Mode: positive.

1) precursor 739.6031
739.5987 (8, C42H84NaO8+ precursor), 436.3393 (73), 419.3742 (1), 413.2642 (100), 391.2816 (64), 381.2959 (48), 341.3011 (2), 301.1403 (4), 279.1604 (12), 261.1466 (2), 209.0794 (4, C11H13O4+), 191.0697 (3), 167.0334 (9, C8H7O4+), 149.0224 (40, C8H5O3+)
Annotation: Ion formula probably C42H84NaO8+. Another ion of the same compound would help confirm this. Confidence 0.81. Observed at 3.8 min.

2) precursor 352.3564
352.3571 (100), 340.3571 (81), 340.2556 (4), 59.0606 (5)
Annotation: Ion formula probably C23H46NO+. Confidence 0.69. Observed at 5.5 min.

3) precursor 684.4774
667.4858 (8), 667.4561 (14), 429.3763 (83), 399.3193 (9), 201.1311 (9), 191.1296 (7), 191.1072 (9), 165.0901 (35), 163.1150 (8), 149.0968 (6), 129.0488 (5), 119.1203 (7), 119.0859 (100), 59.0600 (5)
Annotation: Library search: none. No formula scored well. By mass alone: 149.0968 C10H13O+, 119.0859 C9H11+. Observed at 5.8 min.

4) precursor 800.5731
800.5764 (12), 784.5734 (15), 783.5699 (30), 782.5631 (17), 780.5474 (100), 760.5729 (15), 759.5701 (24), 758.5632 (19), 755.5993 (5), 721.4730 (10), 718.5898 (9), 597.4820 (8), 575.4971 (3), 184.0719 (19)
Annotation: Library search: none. No formula scored well. Mass differences fit H2O to 782.5631, C2H2O to 758.5632. Observed at 6.3 min.

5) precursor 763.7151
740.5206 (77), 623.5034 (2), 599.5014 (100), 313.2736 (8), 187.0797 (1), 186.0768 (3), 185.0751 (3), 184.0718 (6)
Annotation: Ion formula probably C49H95O5+. Much of the strong signal is not assigned to this ion. Observed at 6.5 min.

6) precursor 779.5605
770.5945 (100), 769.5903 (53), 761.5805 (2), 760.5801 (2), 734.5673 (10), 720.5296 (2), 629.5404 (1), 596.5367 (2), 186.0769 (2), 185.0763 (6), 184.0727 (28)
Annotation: Ion formula probably C45H80O8P+. Another ion of the same compound would help confirm this. Much of the strong signal is not assigned to this ion. Observed at 6.8 min.

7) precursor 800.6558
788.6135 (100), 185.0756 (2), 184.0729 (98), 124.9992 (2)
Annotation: Ion formula probably C46H91NO7P+. Observed at 7.5 min.

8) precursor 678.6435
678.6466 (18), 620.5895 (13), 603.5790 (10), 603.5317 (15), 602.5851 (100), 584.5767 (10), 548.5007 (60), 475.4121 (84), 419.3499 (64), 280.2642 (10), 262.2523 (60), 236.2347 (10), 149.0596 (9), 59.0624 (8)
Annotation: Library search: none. Formula candidates: C43H84NO4+ (score 0.15, explains 47%). Observed at 8.2 min.

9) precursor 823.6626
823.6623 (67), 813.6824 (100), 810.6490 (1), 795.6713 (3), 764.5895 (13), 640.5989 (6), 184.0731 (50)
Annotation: Ion formula probably C46H93N2NaO6P+. Observed at 8.2 min.

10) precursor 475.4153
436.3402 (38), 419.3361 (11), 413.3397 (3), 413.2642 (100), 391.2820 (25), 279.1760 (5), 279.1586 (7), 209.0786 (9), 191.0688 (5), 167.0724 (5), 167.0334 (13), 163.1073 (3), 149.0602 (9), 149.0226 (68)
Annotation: Ion formula C31H55O3+; adduct and structure open. This scan alone may not settle the call. Much of the strong signal is not assigned to this ion. Observed at 8.2 min.

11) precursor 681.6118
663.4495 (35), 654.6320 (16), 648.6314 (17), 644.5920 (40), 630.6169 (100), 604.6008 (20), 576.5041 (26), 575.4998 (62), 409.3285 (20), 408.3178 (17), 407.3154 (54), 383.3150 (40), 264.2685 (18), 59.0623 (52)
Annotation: Ion formula probably C41H81N2O5+. Observed at 8.5 min.

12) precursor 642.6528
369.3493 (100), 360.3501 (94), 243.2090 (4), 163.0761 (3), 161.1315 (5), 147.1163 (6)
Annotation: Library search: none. No formula scored well. By mass alone: 161.1315 C12H17+, 147.1163 C11H15+. Observed at 9.3 min.

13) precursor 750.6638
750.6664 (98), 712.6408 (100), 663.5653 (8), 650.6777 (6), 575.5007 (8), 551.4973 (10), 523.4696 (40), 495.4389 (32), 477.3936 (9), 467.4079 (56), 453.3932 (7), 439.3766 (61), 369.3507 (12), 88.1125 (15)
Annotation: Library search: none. Formula candidates: C46H88NO6+ (score 0.15, explains 87%). By mass alone: 88.1125 C5H14N+. Observed at 9.5 min.

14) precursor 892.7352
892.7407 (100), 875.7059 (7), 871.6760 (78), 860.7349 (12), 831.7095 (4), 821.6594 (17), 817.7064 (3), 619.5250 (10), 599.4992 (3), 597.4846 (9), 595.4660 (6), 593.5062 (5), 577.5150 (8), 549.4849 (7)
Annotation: Ion formula C57H98NO6+; adduct and structure open. Observed at 9.7 min.

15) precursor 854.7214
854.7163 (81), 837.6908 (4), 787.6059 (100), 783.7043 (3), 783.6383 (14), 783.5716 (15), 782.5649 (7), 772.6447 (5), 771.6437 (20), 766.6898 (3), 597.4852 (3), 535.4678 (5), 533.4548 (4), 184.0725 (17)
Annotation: Ion formula probably C54H96NO6+. Observed at 9.8 min.

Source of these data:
Sample origin: Homo sapiens
Study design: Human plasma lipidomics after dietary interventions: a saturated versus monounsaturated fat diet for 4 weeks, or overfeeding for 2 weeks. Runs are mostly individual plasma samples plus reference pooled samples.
Material: plasma
Dataset: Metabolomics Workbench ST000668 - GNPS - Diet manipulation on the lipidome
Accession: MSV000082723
